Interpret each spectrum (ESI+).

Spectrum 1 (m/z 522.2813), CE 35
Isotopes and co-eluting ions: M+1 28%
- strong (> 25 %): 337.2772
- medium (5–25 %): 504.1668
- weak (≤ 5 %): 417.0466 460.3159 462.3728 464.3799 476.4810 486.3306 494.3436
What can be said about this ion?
Tentative composition C24H45NO9P+. Retention 5200 s.

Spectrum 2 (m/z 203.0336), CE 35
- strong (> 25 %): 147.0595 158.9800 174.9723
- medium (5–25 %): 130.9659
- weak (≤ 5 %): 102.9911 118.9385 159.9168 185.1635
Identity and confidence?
Reads as inorganic or metal-containing ion. Retention 5228 s.

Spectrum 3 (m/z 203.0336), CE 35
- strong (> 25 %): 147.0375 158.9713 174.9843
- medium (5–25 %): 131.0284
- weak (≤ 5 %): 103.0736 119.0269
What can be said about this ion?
Reads as inorganic or metal-containing ion. The spectrum may be mixed. Retention 5230 s.

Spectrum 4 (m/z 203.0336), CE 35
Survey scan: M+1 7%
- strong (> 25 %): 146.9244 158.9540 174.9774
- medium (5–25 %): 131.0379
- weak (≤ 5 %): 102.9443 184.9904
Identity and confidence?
Reads as inorganic or metal-containing ion. Retention 5231 s.

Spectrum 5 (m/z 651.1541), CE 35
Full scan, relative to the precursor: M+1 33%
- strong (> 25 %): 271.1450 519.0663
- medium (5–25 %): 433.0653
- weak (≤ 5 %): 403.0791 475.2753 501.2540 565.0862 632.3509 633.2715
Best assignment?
Formula candidates: C23H32N4O16P+, score 0.10. Retention 5236 s.

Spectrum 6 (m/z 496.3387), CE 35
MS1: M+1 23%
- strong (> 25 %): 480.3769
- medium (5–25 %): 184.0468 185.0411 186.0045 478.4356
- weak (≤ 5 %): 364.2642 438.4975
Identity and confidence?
Tentative composition C24H51NO7P+. A better scan would help confirm this. Some main peaks are unassigned, so the spectrum may be mixed. Retention 5236 s.

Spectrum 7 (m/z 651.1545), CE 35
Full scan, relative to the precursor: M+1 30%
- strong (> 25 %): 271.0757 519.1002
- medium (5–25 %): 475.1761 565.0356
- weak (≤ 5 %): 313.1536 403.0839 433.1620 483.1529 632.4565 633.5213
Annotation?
Formula candidates: C23H32N4O16P+, score 0.11. Retention 5240 s.

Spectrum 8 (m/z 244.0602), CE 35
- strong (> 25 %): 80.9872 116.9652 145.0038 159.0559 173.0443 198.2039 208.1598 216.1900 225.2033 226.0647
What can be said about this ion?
No confident match or formula. Retention 5241 s.

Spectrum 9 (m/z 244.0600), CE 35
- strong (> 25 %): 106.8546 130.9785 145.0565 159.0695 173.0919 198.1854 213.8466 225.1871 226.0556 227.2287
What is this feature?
No confident match or formula. Retention 5243 s.

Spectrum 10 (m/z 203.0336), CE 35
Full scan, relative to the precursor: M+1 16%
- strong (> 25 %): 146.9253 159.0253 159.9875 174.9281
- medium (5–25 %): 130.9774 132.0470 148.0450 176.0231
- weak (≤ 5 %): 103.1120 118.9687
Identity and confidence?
Reads as inorganic or metal-containing ion. A better scan would help confirm this. Retention 5243 s.

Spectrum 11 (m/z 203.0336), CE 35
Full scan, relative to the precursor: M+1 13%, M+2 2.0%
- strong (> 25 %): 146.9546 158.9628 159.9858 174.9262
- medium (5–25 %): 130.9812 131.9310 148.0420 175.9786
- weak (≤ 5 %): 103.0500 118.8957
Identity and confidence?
Reads as inorganic or metal-containing ion. Retention 5245 s.

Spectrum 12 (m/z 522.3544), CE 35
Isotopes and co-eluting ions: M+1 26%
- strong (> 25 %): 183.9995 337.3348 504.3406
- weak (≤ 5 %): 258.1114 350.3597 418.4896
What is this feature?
Tentative composition C26H53NO7P+. Retention 5251 s.

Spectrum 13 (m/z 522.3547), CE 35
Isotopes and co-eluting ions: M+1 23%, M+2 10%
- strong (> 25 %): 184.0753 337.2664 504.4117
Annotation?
Ion formula C26H53NO7P+; adduct and structure open. Some main peaks are unassigned, so the spectrum may be mixed. Retention 5253 s.

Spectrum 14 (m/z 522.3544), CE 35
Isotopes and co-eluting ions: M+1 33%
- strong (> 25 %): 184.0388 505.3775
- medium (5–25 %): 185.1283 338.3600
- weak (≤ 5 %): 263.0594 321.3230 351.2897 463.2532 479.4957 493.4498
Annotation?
Tentative composition C26H53NO7P+. A better scan would help confirm this. Some main peaks are unassigned, so the spectrum may be mixed. Retention 5263 s.

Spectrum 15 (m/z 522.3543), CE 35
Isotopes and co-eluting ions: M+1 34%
- strong (> 25 %): 184.0365 [C4H11NO5P+] 185.1331 [C14H17+] 505.4147
- medium (5–25 %): 338.3994
- weak (≤ 5 %): 333.2075 339.1870 351.2125 419.2213 463.2650 465.0422
What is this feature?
Tentative composition C26H53NO7P+. A better scan would help confirm this. Retention 5265 s.

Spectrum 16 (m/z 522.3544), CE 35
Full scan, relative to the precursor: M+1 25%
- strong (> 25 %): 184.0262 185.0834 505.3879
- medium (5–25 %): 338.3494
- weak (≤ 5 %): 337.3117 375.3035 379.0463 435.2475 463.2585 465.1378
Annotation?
Tentative composition C26H53NO7P+. A better scan would help confirm this. Some main peaks are unassigned, so the spectrum may be mixed. Retention 5266 s.

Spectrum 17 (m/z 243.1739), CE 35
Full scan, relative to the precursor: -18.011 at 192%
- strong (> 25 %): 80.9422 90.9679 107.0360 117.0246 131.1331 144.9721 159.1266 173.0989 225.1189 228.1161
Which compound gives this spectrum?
No confident match or formula. Retention 5267 s.

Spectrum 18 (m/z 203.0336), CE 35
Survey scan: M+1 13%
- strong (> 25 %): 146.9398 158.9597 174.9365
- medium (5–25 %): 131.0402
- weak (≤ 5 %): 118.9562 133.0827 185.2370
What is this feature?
Reads as inorganic or metal-containing ion. Retention 5267 s.

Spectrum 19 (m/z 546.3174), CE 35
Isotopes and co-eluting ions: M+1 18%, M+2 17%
- strong (> 25 %): 405.2984 [C25H41O4+]
- medium (5–25 %): 528.3746
- weak (≤ 5 %): 319.3721 337.2209 351.2611 380.2266 387.4571 448.4745 503.2744 527.6014
Annotation?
Tentative composition C27H49NO8P+. A better scan would help confirm this. Retention 5268 s.

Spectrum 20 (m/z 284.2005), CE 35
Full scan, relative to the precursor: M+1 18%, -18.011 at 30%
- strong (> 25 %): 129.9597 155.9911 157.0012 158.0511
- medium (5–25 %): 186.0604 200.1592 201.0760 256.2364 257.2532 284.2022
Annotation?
Tentative composition C19H26NO+. This spectrum alone may not be enough to confirm it. Some main peaks are unassigned, so the spectrum may be mixed. Retention 5269 s.

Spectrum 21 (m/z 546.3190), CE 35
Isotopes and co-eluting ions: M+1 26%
- strong (> 25 %): 405.2777 [C21H42O5P+]
- medium (5–25 %): 528.3855
- weak (≤ 5 %): 289.3494 319.3097 337.2253 380.2895 387.4008 448.3975 503.2701 527.7581
Best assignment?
Tentative composition C27H49NO8P+. Class: Glycerophospholipids. A better scan would help confirm this. Retention 5270 s.

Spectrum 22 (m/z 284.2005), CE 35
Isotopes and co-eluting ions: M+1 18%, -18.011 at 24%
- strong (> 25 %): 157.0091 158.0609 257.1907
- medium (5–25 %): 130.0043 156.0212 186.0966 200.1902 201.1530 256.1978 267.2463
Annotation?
Losses from the precursor: HCN to 257.1907. Retention 5270 s.

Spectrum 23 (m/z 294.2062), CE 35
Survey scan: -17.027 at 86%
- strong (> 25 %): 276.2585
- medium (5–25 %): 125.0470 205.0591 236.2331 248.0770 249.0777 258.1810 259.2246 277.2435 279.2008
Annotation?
Tentative composition C17H28NO3+. Some main peaks are unassigned, so the spectrum may be mixed. Retention 5275 s.

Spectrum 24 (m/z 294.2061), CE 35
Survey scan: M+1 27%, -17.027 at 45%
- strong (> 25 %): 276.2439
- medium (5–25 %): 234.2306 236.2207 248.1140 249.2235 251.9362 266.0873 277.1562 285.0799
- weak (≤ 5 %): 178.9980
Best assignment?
Tentative composition C17H28NO3+. Some main peaks are unassigned, so the spectrum may be mixed. Retention 5276 s.

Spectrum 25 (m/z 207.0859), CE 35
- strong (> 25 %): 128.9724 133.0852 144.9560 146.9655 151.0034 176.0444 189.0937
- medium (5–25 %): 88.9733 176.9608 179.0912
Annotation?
Losses from the precursor: CH5N to 176.0444, C2H2O3 to 133.0852. The spectrum may be mixed. Retention 5283 s.

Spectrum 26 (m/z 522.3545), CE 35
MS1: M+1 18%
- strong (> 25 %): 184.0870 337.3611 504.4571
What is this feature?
Tentative composition C26H53NO7P+. A better scan would help confirm this. Retention 5289 s.

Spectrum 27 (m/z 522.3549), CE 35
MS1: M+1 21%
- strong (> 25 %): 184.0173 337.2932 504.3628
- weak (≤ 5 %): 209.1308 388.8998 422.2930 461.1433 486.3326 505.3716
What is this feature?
Tentative composition C26H53NO7P+. A better scan would help confirm this. Retention 5291 s.

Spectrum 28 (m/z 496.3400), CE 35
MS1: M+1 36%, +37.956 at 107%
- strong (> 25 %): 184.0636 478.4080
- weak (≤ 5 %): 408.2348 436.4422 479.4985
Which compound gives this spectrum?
Tentative composition C24H51NO7P+. A better scan would help confirm this. Some main peaks are unassigned, so the spectrum may be mixed. Retention 5294 s.

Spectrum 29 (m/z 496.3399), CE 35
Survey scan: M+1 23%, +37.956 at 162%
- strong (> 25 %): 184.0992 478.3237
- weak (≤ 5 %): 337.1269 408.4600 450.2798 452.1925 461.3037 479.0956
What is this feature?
Tentative composition C24H51NO7P+. A better scan would help confirm this. Retention 5296 s.

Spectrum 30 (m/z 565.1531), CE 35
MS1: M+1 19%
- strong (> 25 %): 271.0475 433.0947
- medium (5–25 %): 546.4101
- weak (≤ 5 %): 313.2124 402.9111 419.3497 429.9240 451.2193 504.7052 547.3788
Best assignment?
Formula candidates: C21H29N2O16+, score 0.08. Retention 5298 s.

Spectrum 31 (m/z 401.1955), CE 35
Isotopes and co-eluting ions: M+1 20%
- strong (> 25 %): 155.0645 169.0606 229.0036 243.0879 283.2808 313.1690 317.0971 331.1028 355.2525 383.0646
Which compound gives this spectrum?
Not annotated. Retention 5304 s.

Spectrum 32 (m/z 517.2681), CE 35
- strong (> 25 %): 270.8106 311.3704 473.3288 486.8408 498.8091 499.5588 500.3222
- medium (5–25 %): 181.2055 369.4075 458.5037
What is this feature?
Tentative composition C24H47KO7P+. This ion alone may not settle the call. Some main peaks are unassigned, so the spectrum may be mixed. The spectrum may be mixed. Retention 5304 s.

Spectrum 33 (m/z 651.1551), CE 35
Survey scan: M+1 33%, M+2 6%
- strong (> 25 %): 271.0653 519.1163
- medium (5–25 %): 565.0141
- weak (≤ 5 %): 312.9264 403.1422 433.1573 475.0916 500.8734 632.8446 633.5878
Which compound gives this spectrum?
Formula candidates: C21H37N2O17P2+, score 0.17. Retention 5310 s.

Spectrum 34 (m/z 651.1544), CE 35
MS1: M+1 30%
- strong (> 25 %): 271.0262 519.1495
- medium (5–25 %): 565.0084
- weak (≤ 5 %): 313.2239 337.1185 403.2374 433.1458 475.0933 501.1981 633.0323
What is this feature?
Formula candidates: C21H37N2O17P2+, score 0.08. Retention 5312 s.

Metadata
Listed for the study as a whole: Petroselinum crispum, blank sample
Acquired on: LTQ-FT (Thermo Fisher Scientific)
Sample: organism: Petroselinum crispum; cultivar: Paramount; tissue: shoot; treatment: greenhouse grown
Dataset: LC-MS analysis of parsley
Repository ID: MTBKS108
